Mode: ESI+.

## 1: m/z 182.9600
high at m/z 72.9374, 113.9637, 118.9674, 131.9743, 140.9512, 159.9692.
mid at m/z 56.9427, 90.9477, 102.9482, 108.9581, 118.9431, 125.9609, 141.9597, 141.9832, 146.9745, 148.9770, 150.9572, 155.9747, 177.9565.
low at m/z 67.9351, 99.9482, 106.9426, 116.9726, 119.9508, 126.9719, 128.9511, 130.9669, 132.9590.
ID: Likely inorganic or metal-containing ion. RT 724 s.

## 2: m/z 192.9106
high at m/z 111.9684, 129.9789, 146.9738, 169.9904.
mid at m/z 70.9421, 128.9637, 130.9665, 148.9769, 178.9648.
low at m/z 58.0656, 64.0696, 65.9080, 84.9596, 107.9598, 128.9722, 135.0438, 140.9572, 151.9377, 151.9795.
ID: Likely inorganic or metal-containing ion. RT 725 s.

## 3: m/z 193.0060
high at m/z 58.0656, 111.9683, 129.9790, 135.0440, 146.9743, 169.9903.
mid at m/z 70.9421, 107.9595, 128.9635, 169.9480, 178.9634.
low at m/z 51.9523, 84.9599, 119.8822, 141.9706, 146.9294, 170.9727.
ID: Likely inorganic or metal-containing ion. RT 734 s.

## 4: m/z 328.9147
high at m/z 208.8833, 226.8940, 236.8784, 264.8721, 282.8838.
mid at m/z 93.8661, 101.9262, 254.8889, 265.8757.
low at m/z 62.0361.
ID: Likely inorganic or metal-containing ion. RT 742 s.

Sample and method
MS platform: Q Exactive
Preparation in this study: Plasma extracted with methanol-water (4:1); reverse-phase C18 LC-MS/MS, positive electrospray, Q Exactive.
This injection: run type: standard; material: six sulfonamide standard mix; method: C18 reverse phase, positive mode, Q Exactive
Project: ONR Primary - Rat - plasma
Keywords: GNPS, ONR, sleep, metabolomics
Repository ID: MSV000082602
